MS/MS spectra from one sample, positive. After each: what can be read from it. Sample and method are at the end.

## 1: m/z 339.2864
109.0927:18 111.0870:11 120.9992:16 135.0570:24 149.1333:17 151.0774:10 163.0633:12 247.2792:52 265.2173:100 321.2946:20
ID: Composition C21H39O3+; not identified further. This scan alone may not settle the call. Much of the strong signal is not assigned to this ion. Eluted at 39.7 min.

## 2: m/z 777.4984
269.1716:5 293.1315:18[C23H17+] 311.2111:23 313.1921:43[C24H25+] 367.2585:5[C18H40O5P+] 385.1908:100[C23H30O3P+] 449.2890:11 465.2281:5 623.5536:5 759.5197:67
ID: Best ion formula, uncertain: C44H74O9P+. Eluted at 39.2 min.

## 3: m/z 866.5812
339.2371:100[C19H33NO4+•] 385.2388:74[C27H31NO+•] 385.8550:4 510.2150:5 649.6010:3 681.5677:4 785.5522:3 803.5470:5 821.5129:9 848.6188:4
ID: C48H85NO10P+; most likely C48H84NO10P as [M+H]+. No structure assigned. This scan alone may not settle the call. (p = 0.81). Eluted at 39.5 min.

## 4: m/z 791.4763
313.2244:19 337.2849:21 573.5382:8 574.5336:12 575.5249:43 607.5594:7 619.4590:11 620.4771:100[C41H64O4+•] 621.5023:12[C36H70NaO6+ (C6H3O4P lost)] 774.5084:14
ID: Best ion formula, uncertain: C42H73NaO10P+. Likely class: Glycerophospholipids. (p = 0.59). Eluted at 39.6 min.

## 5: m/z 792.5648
95.0849:8[C7H11+] 109.1005:4 123.1154:3 124.9991:4 184.0718:100[C5H15NO4P+] 313.2713:20[C19H37O3+] 337.2711:84[C21H37O3+] 437.2030:5 438.2036:6 575.4946:3
ID: Best ion formula, uncertain: C42H83NO10P+. This scan alone may not settle the call. (p = 0.56). Eluted at 40.6 min.

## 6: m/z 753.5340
184.0540:14 231.0346:18 269.1393:13 313.2007:31 337.2401:22 361.2750:67 449.3438:10[C24H49O7+] 536.5131:18 694.3577:11 735.4868:100
ID: Best ion formula, uncertain: C38H78N2O10P+. This scan alone may not settle the call. (p = 0.68). Eluted at 40.1 min.

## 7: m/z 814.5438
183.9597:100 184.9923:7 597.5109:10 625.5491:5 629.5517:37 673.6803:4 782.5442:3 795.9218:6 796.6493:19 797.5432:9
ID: Best ion formula, uncertain: C44H79NO10P+. What was isolated is the M+2 isotope of that ion. Eluted at 41.7 min.

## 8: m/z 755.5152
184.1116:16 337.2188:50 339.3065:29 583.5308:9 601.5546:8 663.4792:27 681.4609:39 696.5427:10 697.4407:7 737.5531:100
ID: Best ion formula, uncertain: C44H71N2O8+. This scan alone may not settle the call. Eluted at 41.1 min.

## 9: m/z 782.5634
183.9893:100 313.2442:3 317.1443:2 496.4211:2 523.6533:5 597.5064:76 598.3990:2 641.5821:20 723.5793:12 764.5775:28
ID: Best ion formula, uncertain: C44H81NO8P+. Eluted at 40.2 min.

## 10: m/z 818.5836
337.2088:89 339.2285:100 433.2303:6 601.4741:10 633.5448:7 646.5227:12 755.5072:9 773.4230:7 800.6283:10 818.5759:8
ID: Best ion formula, uncertain: C44H85NO10P+. This scan alone may not settle the call. Eluted at 40.5 min.

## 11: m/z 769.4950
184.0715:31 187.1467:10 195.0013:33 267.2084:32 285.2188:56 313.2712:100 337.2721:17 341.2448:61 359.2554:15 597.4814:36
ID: Unknown. Eluted at 39.5 min.

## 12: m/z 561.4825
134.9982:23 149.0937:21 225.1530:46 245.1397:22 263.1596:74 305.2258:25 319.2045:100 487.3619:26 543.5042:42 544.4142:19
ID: Composition C36H65O4+; not identified further. This scan alone may not settle the call. Much of the strong signal is not assigned to this ion. Eluted at 40.5 min.

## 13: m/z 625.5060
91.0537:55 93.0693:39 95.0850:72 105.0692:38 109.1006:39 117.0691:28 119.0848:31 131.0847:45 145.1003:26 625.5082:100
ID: Small ions: 145.1003 C11H13+, 131.0847 C10H11+, 119.0848 C9H11+, 117.0691 C9H9+, 109.1006 C8H13+, 105.0692 C8H9+, 95.0850 C7H11+, 93.0693 C7H9+, 91.0537 C7H7+. Eluted at 42.0 min.

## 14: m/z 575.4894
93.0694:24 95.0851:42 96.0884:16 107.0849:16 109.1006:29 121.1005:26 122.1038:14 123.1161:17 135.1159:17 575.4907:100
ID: Small ions: 135.1159 C10H15+, 123.1161 C9H15+, 121.1005 C9H13+, 109.1006 C8H13+, 107.0849 C8H11+, 95.0851 C7H11+, 93.0694 C7H9+. Eluted at 39.5 min.

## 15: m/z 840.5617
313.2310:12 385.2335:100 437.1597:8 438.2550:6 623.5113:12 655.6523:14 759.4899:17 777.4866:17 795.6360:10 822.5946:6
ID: Best ion formula, uncertain: C46H81NO10P+. What was isolated is the M+2 isotope of that ion. (p = 0.57). Eluted at 39.4 min.

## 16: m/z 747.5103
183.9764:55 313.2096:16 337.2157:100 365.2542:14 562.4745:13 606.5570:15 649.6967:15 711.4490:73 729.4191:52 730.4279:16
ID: Best ion formula, uncertain: C40H76O10P+. This ion alone may not settle the call. Eluted at 41.0 min.

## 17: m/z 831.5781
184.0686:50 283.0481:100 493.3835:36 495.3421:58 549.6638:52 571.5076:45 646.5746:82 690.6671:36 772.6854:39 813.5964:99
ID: Best ion formula, uncertain: C44H84N2O10P+. Eluted at 40.2 min.

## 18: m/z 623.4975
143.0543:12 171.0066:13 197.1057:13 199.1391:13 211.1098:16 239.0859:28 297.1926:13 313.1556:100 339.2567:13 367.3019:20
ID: Composition C41H67O4+; not identified further. This scan alone may not settle the call. Eluted at 41.1 min.

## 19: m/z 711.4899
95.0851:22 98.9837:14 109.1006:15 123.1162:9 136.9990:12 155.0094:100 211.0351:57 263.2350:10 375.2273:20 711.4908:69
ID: Tentative formulas, best first: C40H72O8P+ 0.72. Top candidate: [M+H]+ of C40H71O8P. Under C40H72O8P+: fragment formulas: 375.2273 C19H36O5P+, 263.2350 C18H31O+, 211.0351 C6H12O6P+, 155.0094 C3H8O5P+, 136.9990 C3H6O4P+, 123.1162 C9H15+, 109.1006 C8H13+, 98.9837 H4O4P+, 95.0851 C7H11+. Eluted at 40.3 min.

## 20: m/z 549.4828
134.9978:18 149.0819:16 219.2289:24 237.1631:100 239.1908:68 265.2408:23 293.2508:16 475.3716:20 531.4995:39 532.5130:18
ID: Composition C35H65O4+; not identified further. This scan alone may not settle the call. Eluted at 39.8 min.

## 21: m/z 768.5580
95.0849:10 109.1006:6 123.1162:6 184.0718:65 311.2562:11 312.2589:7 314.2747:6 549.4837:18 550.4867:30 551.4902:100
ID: Small ions: 123.1162 C9H15+, 109.1006 C8H13+, 95.0849 C7H11+. Eluted at 41.6 min.

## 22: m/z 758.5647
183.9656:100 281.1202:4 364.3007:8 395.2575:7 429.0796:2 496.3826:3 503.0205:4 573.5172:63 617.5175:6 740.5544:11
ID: Best ion formula, uncertain: C42H81NO8P+. This scan alone may not settle the call. Eluted at 40.3 min.

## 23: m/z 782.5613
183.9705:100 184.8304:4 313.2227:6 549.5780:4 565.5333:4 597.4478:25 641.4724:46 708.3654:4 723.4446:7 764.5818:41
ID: Best ion formula, uncertain: C44H81NO8P+. Much of the strong signal is not assigned to this ion. Eluted at 41.5 min.

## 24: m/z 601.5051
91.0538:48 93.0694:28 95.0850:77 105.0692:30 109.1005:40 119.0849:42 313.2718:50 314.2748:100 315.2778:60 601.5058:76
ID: Small ions: 119.0849 C9H11+, 109.1005 C8H13+, 105.0692 C8H9+, 95.0850 C7H11+, 93.0694 C7H9+, 91.0538 C7H7+. Eluted at 41.3 min.

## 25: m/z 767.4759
184.0590:2 194.9490:31 573.5302:27 595.4696:100[C39H63O4+ (CH10NaO6P lost)] 596.4403:6 613.5662:5 626.5642:5 749.5098:5
ID: Best ion formula, uncertain: C40H73NaO10P+. Eluted at 39.3 min.

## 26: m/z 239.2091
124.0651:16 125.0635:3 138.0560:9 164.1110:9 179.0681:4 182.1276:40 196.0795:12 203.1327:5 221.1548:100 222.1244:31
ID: Composition C14H27N2O+; not identified further. This scan alone may not settle the call. Much of the strong signal is not assigned to this ion. Eluted at 39.3 min.

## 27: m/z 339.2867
95.0850:18[C7H11+] 97.1006:12[C7H13+] 109.1005:11[C8H13+] 111.1161:6[C8H15+] 121.1004:14[C9H13+] 123.1160:5[C9H15+] 135.1158:13[C10H15+] 149.1313:7[C11H17+ (C10H22O3 lost)] 265.2508:5[C18H33O+ (C3H6O2 lost)] 339.2869:100[precursor]
ID: C21H39O3+; most likely C21H40O4 as [M+H-H2O]+. No structure assigned. (p = 0.84). Eluted at 40.8 min.

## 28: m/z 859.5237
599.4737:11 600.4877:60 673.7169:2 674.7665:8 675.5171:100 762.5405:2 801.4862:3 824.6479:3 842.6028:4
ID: Tentatively the lipid PS 42:9 (C48H76NO10P, [M+H]+). What was isolated is the M+1 isotope of that ion. (p = 0.65). Eluted at 41.2 min.

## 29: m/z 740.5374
95.0850:29[C7H11+] 109.1005:20[C8H13+] 123.1161:14[C9H15+] 184.0719:25[C5H15NO4P+] 198.9726:28 211.2037:12[C14H27O+] 239.2351:10[C16H31O+] 285.2404:19[C17H33O3+] 313.2712:19[C19H37O3+] 523.4684:100[C33H63O4+]
ID: Best ion formula, uncertain: C38H79NO10P+. (p = 0.62). Eluted at 40.1 min.

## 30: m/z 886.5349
313.2807:9 368.2736:10 369.3194:5 526.3853:6[C33H52NO4+] 623.5259:15 624.5070:44[C37H71NO4P+] 625.5057:35 626.5214:100[C37H73NO4P+] 701.6371:36 868.6509:16
ID: Best ion formula, uncertain: C46H81NO13P+. This scan alone may not settle the call. (p = 0.72). Eluted at 40.7 min.

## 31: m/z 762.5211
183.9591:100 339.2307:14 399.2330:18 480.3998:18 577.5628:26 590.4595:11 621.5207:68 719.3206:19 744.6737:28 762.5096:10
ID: Best ion formula, uncertain: C40H77NO10P+. This scan alone may not settle the call. Eluted at 39.8 min.

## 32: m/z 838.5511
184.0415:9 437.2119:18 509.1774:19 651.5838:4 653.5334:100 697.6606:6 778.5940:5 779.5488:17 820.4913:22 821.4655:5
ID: Best ion formula, uncertain: C46H81NO10P+. This scan alone may not settle the call. (p = 0.72). Eluted at 39.8 min.

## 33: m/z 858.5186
91.0536:28[C7H7+] 93.0694:19[C7H9+] 95.0849:17[C7H11+] 105.0692:20[C8H9+] 107.0850:16[C8H11+] 119.0848:25[C9H11+] 121.1003:16[C9H13+] 131.0847:18[C10H11+] 133.1003:12[C10H13+] 184.0718:100[C5H15NO4P+]
ID: C48H77NO10P+; most likely C48H76NO10P as [M+H]+. No structure assigned. (p = 0.85). Eluted at 39.7 min.

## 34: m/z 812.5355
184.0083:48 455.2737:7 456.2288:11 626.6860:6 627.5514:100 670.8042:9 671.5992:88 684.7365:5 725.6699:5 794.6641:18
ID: Best ion formula, uncertain: C44H79NO10P+. This ion alone may not settle the call. Eluted at 40.2 min.

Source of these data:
Organism or sample type: Mus musculus
Preparation in this study: Modified Folch chloroform-methanol-water extraction; lipid layer in methanol; nanoUPLC HSS T3 column, 90 min gradient; Velos Orbitrap, HCD and CID, positive mode.
Run details: method: LC-MS/MS lipidomics, HSS T3 column, Velos Orbitrap, positive mode; material: lung; strain: C57BL/6J
Dataset: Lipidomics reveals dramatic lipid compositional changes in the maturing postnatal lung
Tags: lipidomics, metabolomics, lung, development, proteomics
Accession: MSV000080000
